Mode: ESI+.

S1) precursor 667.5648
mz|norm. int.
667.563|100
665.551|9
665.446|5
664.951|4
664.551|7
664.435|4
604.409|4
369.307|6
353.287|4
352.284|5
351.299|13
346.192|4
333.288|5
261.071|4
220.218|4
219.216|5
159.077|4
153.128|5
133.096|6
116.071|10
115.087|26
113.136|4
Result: Low-mass fragments fit 133.096 C5H13N2O2+, 116.071 C5H10NO2+, 115.087 C5H11N2O+. Observed at 10.3 min.

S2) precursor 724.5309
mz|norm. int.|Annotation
724.525|100|precursor
707.527|24|
706.526|36|
663.496|11|
584.511|19|
583.508|32|C39H67O3+ loss of C2H8NO4P
545.477|22|
544.472|43|C35H62NO3+ loss of C6H13O4P
484.281|28|C25H43NO6P+
388.244|17|
365.262|16|
364.261|53|C18H39NO4P+
362.277|21|
361.273|85|C23H37O3+
361.212|11|C18H34O5P+
337.103|15|
266.284|15|C18H36N+
258.220|12|
184.072|15|
135.119|11|
107.084|14|
95.084|10|
Result: Tentative composition C41H75NO7P+. Class: Glycerophospholipids. Observed at 10.4 min.

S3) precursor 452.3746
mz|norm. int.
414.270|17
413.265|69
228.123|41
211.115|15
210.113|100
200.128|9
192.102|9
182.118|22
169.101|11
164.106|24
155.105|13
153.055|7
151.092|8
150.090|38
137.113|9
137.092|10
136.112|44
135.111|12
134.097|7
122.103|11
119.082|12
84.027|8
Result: Low-mass fragments fit 169.101 C13H13+, 134.097 C9H12N+. Observed at 10.4 min.

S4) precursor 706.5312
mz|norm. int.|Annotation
706.535|21|precursor
704.535|10|
703.562|7|
678.570|6|
550.486|8|C34H64NO4+ loss of C4H13O4P
474.351|6|
426.234|6|
414.267|7|
413.310|7|
413.270|9|C19H42O7P+
405.359|6|C23H49O5+
337.101|15|
319.181|8|
311.248|7|
207.098|6|
185.077|9|
184.073|100|C5H15NO4P+
179.101|6|
126.097|6|
124.998|11|
124.901|7|
104.058|6|
Result: Tentative composition C38H77NO8P+. This scan alone may not settle the call. Observed at 10.4 min.

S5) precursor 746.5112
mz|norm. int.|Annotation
746.514|65|precursor
744.548|5|
744.466|22|
742.569|9|
685.473|7|
684.445|5|C40H63NO6P+ loss of C3H10O
609.526|5|C41H69O3+ loss of C2H4NO4P
488.368|6|
486.360|6|
399.202|4|
392.289|8|
390.281|6|C27H36NO+
359.260|6|C23H35O3+
318.172|5|C18H24NO4+
307.299|5|C21H39O+
295.166|4|C13H28O5P+
272.171|5|
269.109|4|
185.079|7|
184.074|100|C5H15NO4P+
168.080|5|C12H10N+
124.999|7|C2H6O4P+
Result: Tentative composition C43H73NO7P+. Observed at 10.5 min.

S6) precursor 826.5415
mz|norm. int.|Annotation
826.537|45|precursor
824.576|9|
823.680|4|
822.672|4|
822.625|4|
822.555|5|
771.502|4|
662.641|3|
487.351|3|
486.348|3|
465.266|3|
329.246|3|
199.116|3|
196.075|3|
185.078|9|
184.073|100|C5H15NO4P+
183.955|3|
151.075|3|
146.978|3|
125.001|4|C2H6O4P+
104.108|3|
98.983|5|
Result: Ion C48H77NO8P+, likely [M+H]+ of C48H76NO8P; structure open. Class: Glycerophospholipids. Observed at 10.6 min.

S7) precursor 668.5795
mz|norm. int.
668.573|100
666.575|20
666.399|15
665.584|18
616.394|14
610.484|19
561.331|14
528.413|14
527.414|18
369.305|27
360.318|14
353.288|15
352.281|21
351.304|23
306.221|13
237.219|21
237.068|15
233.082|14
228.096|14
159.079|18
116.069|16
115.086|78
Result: Low-mass fragments fit 115.086 C5H11N2O+. Observed at 10.7 min.

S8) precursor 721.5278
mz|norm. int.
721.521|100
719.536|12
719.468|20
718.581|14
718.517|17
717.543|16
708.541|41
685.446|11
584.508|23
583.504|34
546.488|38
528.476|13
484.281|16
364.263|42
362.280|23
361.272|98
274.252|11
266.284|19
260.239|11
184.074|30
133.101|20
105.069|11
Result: Low-mass fragments fit 133.101 C10H13+. Observed at 10.7 min.

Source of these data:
Source: Tunicata
Acquired on: Bruker Maxis qTOF
Preparation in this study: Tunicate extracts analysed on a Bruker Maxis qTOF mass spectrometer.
Sample metadata: method: Bruker Maxis qTOF; setting: South Africa marine collection; material: tunicate extract
Dataset: South African Tunicate Collection
Keywords: Tunicates
MassIVE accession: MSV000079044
